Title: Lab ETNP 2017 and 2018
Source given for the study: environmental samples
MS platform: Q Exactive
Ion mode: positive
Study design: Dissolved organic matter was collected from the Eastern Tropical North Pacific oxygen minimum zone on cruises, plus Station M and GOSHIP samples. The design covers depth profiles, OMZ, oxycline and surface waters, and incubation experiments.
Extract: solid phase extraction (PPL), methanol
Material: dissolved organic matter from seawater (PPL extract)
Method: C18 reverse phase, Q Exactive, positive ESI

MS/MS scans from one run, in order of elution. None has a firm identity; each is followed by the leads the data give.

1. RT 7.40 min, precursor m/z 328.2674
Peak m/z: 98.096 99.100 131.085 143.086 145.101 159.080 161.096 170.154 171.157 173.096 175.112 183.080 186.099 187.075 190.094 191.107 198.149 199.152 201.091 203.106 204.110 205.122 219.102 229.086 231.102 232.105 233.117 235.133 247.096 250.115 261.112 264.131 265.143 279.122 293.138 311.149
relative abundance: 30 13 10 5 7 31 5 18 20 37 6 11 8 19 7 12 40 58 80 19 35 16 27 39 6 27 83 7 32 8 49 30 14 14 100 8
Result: By mass alone: 170.154 C10H20NO+, 98.096 C6H12N+.

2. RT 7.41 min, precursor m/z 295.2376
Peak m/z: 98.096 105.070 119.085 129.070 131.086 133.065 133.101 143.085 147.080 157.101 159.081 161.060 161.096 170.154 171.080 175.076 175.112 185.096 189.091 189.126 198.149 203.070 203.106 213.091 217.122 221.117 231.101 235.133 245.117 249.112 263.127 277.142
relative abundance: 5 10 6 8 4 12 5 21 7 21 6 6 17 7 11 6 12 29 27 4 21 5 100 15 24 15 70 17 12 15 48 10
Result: Ion formula probably C17H31N2O2+. A better scan would help confirm this. Much of the strong signal is not assigned to this ion.

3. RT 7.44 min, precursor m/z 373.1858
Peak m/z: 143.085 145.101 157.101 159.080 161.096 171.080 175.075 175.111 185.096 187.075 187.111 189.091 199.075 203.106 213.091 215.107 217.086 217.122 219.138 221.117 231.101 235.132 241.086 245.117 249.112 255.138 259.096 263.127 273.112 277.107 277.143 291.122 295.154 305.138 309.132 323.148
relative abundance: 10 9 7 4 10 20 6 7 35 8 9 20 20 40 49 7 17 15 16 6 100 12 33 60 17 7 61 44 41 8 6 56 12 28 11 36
ion: [C11H11+] [C11H13+] [C12H13+] [C11H11O+] [C11H13O+] [C12H11O+] [C11H11O2+] [C12H15O+] [C13H13O+] [C12H11O2+] [C13H15O+] [C12H13O2+] [C13H11O2+] [C13H15O2+] - - - - [C14H19O2+] [C13H17O3+] - [C14H19O3+] [C15H13O3+] [C15H17O3+] - [C17H19O2+] [C15H15O4+] [C15H19O4+] [C16H17O4+] [C15H17O5+ loss of C3H12O3] [C16H21O4+ loss of C2H8O4] [C16H19O5+ loss of C2H10O3] [C16H23O5+ loss of C2H6O3] [C17H21O5+ loss of CH8O3] [C16H21O6+ loss of C2H8O2] [C17H23O6+ loss of CH6O2]
Result: C18H29O8+; most likely C18H28O8 as [M+H]+. No structure assigned. Confidence 0.75.

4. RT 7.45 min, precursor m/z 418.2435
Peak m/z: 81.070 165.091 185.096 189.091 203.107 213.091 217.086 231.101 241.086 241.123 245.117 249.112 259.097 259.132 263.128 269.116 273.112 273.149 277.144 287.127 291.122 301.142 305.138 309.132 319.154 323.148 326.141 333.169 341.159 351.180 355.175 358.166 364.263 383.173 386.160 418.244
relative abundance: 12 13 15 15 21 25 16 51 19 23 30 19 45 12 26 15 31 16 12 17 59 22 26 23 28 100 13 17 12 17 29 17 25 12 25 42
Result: Likely calcium adduct ion: CaC15H39N4O5Na+. Confidence 0.56.

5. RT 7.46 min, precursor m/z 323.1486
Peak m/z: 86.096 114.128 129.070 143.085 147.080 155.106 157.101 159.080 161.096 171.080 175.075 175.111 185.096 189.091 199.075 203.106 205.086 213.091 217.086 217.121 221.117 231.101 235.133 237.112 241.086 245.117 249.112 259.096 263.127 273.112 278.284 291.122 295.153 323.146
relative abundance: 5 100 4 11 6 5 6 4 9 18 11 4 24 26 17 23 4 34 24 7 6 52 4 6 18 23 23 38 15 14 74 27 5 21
ion: - - [C10H9+] [C11H11+] [C10H11O+] [C9H15O2+] [C12H13+] [C11H11O+] [C11H13O+] [C12H11O+] [C11H11O2+] [C12H15O+] [C13H13O+] [C12H13O2+] - [C13H15O2+] [C12H13O3+] [C14H13O2+] [C13H13O3+] - [C13H17O3+] [C14H15O3+ loss of C3H8O3] [C14H19O3+ loss of C3H4O3] [C13H17O4+ loss of C4H6O2] [C15H13O3+ loss of C2H10O3] [C15H17O3+ loss of C2H6O3] [C14H17O4+ loss of C3H6O2] [C15H15O4+ loss of C2H8O2] [C15H19O4+ loss of C2H4O2] [C16H17O4+ loss of CH6O2] - [C16H19O5+ loss of CH4O] [C16H23O5+ loss of CO] [precursor]
Result: The ion is C17H23O6+. Confidence 1.00.

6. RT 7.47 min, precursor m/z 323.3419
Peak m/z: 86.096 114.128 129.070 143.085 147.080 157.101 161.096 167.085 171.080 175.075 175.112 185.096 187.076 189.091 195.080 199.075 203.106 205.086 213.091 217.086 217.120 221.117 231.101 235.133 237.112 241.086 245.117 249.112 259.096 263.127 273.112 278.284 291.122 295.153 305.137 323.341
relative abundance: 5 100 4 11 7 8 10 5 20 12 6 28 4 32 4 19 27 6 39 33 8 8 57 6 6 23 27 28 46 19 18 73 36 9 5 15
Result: Ion formula probably C21H43N2+. Much of the strong signal is not assigned to this ion.

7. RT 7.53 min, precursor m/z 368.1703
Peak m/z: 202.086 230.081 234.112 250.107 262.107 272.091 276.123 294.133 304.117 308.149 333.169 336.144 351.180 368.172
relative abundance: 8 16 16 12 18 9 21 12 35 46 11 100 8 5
ion: [C12H12NO2+] - [C13H16NO3+] [C13H16NO4+] [C14H16NO4+] [C15H14NO4+ loss of C3H12O3] [C15H18NO4+ loss of C3H8O3] [C15H20NO5+ loss of C3H6O2] [C16H18NO5+ loss of C2H8O2] [C16H22NO5+ loss of C2H4O2] - [C17H22NO6+ loss of CH4O] - [precursor]
Result: C18H26NO7+; most likely C18H25NO7 as [M+H]+. No structure assigned. Confidence 0.85.

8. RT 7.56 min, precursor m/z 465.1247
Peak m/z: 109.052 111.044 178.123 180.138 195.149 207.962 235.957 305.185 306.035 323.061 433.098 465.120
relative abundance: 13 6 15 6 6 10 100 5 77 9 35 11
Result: Tentative formulas, best first: C22H26ClN2O5S+ (score 0.15, explains 95%). Mass differences fit CH4O to 433.098. By mass alone: 111.044 C6H7O2+.
